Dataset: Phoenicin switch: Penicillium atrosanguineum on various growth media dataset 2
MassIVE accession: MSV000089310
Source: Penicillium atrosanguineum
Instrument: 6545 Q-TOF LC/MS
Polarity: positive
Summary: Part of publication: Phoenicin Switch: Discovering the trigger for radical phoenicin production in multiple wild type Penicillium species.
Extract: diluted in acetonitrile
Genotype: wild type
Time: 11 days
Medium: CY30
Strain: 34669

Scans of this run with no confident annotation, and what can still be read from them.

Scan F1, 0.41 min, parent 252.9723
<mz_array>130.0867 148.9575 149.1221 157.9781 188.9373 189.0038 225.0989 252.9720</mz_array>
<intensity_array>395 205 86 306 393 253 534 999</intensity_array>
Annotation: The ion is C6H7KNaO7+. Another ion of the same compound would help confirm this. Some main peaks are unassigned, so the spectrum may be mixed.

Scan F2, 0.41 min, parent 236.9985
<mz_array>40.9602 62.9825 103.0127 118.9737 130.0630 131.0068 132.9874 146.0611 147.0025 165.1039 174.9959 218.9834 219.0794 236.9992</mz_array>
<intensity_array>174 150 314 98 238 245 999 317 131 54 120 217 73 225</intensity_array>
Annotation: Reads as inorganic or metal-containing ion. This scan alone may not settle the call.

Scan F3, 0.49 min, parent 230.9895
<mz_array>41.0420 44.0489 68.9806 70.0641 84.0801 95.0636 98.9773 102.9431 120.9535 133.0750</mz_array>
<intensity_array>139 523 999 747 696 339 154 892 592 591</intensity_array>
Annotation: Unassigned.

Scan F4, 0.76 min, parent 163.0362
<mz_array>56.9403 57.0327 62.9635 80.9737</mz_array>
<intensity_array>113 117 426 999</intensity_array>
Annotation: Ion formula probably C7H8NaO3+. Another ion of the same compound would help confirm this. Some main peaks are unassigned, so the spectrum may be mixed.

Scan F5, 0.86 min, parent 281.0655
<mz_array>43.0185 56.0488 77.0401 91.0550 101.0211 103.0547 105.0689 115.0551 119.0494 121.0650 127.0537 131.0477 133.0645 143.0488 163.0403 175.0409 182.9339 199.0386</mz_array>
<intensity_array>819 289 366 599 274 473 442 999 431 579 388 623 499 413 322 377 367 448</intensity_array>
<assignment>"C2H3O+" "" "C6H5+" "C7H7+" "" "C8H7+" "C8H9+" "C9H7+" "C8H7O+" "C8H9O+" "C10H7+" "C9H7O+" "C9H9O+" "C10H7O+" "C9H7O3+" "" "" "C12H7O3+"</assignment>
Annotation: C13H13O7+; most likely C13H12O7 as [M+H]+. No structure assigned.

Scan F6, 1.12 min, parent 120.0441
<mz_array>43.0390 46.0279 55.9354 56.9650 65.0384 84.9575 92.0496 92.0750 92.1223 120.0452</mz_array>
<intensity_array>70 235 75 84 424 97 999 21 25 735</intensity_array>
<assignment>"" "" "" "" "C5H5+" "" "C6H6N+" "" "" "C7H6NO+ precursor"</assignment>
Annotation: [M+H]+ of C7H5NO; best candidate, uncertain: 2-Hydroxybenzonitrile, N#Cc1ccccc1O.
Ranked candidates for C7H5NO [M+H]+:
  2-Hydroxybenzonitrile, N#Cc1ccccc1O: 0.56
  4-Hydroxybenzonitrile, N#Cc1ccc(O)cc1: 0.10
  Anthranil, c1ccc2nocc2c1: 0.07
  something else: 0.27

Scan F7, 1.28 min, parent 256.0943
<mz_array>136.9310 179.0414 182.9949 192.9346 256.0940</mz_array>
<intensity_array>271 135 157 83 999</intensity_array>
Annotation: The ion is C13H15NNaO3+. Another ion of the same compound would help confirm this.

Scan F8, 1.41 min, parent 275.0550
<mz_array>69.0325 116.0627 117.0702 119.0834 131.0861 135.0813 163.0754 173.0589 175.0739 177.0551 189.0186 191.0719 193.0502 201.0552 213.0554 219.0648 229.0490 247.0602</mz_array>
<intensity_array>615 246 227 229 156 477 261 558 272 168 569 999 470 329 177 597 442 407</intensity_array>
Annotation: Reads as metal adduct ion.

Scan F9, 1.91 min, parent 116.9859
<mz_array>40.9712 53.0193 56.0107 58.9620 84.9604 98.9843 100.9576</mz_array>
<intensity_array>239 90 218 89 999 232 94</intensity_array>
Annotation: Reads as inorganic or metal-containing ion.

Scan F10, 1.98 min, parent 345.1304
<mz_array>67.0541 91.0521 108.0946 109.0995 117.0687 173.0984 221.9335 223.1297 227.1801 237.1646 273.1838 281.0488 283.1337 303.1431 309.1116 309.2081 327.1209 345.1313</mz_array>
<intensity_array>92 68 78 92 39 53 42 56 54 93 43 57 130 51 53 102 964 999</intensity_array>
<assignment>"C5H7+" "" "" "" "" "" "" "" "" "" "" "" "" "" "" "" "C17H20NaO5+" "C17H22NaO6+ precursor"</assignment>
Annotation: C17H22NaO6+; most likely C17H22O6 as [M+Na]+. No structure assigned. Another ion of the same compound would help confirm this.

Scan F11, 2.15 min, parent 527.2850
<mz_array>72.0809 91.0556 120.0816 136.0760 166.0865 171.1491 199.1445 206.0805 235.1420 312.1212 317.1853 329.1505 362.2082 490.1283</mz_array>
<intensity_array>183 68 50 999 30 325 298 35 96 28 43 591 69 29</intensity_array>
<assignment>"C4H10N+" "C7H7+" "C8H10N+" "C8H10NO+" "" "C9H19N2O+" "C10H19N2O2+" "" "" "" "C18H25N2O3+" "C18H21N2O4+" "" ""</assignment>
Annotation: C28H39N4O6+; most likely C28H38N4O6 as [M+H]+. No structure assigned. This scan alone may not settle the call.
Ranked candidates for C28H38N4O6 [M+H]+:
  CC(C)C(N)C(=O)NC(Cc1ccc(O)cc1)C(=O)NC(Cc1ccccc1)C(=O)NC(C(=O)O)C(C)C (in silico): 0.16
  something else: 0.84

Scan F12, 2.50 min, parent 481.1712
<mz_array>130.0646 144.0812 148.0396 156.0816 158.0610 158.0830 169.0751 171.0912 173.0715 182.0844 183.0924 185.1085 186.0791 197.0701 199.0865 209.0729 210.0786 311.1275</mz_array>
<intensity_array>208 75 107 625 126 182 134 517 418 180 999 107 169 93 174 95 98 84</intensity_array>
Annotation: Reads as calcium adduct ion (CaC14H36N3O10Cl+).

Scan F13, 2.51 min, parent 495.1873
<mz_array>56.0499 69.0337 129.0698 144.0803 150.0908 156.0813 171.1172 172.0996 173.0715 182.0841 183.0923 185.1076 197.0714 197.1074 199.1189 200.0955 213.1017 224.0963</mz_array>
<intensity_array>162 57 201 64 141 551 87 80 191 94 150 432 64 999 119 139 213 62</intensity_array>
<assignment>"C3H6N+" "C4H5O+" "C10H9+" "C10H10N+" "C9H12NO+" "C11H10N+" "C13H15+" "" "C10H9N2O+" "" "C12H11N2+" "C12H13N2+" "C12H9N2O+" "C13H13N2+" "C8H15N4O2+" "" "C13H13N2O+" ""</assignment>
Annotation: Ion formula probably C25H27N4O7+. This scan alone may not settle the call.

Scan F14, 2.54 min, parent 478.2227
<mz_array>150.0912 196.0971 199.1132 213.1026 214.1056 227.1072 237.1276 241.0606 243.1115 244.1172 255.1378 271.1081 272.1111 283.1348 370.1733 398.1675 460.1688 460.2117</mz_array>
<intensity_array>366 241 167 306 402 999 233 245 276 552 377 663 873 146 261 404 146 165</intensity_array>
<assignment>"C9H12NO+" "C10H14NO3+" "C14H15O+" "" "C10H16NO4+" "C15H15O2+" "C17H17O+" "" "" "C11H18NO5+" "C17H19O2+" "C20H15O+" "C12H18NO6+" "" "" "" "" "C28H30NO5+"</assignment>
Annotation: C28H32NO6+; most likely C28H31NO6 as [M+H]+. No structure assigned. This scan alone may not settle the call.

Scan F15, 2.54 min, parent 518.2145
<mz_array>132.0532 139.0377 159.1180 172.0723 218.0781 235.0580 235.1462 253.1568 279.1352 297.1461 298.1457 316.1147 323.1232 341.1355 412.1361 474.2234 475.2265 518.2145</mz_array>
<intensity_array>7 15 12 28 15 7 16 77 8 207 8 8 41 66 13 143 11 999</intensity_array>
<assignment>"" "" "C12H15+" "C9H11NNaO+" "" "" "" "" "" "" "" "" "" "" "" "C27H33NNaO5+" "" "C28H33NNaO7+ precursor"</assignment>
Annotation: Ion formula probably C28H33NNaO7+.

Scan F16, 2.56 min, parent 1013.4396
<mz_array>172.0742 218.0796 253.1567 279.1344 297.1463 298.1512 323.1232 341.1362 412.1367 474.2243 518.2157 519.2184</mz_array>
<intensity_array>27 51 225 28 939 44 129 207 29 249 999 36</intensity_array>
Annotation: Ion formula probably C56H66N2NaO14+.

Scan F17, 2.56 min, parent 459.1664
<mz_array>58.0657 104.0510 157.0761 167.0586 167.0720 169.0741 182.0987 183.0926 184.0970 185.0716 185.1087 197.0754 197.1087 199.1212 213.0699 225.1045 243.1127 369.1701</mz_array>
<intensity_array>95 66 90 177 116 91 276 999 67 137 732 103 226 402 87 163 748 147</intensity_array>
<assignment>"C3H8N+" "C7H6N+" "C10H9N2+" "C11H7N2+" "" "C11H9N2+" "" "C12H11N2+" "" "C11H9N2O+" "C12H13N2+" "" "C13H13N2+" "C13H15N2+" "C17H9+" "" "C14H15N2O2+" "C23H21N4O+"</assignment>
Annotation: C25H23N4O5+; most likely C25H22N4O5 as [M+H]+. No structure assigned.
Ranked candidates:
  CC(=O)c1nc2ccccc2c(=O)n1C1CC2(OC1=O)c1ccccc1N1C(=O)C(C)(C)NC12 as [M+H]+: 0.28
  CC(=O)N1C2N(C(=O)C1(C)C)c1ccccc1C21CC(n2cnc3ccccc3c2=O)C(=O)O1 as [M+H]+ (in silico): 0.05
  CC(=O)c1nc2ccccc2c(=O)n1C(CC1(O)c2ccccc2N2C(=O)C(C)(C)NC21)C(=O)O as [M+H-H2O]+: 0.04
  something else: 0.63

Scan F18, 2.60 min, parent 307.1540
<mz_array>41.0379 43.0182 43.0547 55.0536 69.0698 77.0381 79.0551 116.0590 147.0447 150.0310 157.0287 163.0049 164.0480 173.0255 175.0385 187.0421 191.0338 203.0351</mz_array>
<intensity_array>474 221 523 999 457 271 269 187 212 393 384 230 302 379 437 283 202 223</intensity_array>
<assignment>"C3H5+" "C2H3O+" "C3H7+" "C4H7+" "C5H9+" "C6H5+" "C6H7+" "" "C9H7O2+" "" "" "" "" "" "C10H7O3+" "" "C10H7O4+" ""</assignment>
Annotation: Ion formula probably C17H23O5+.
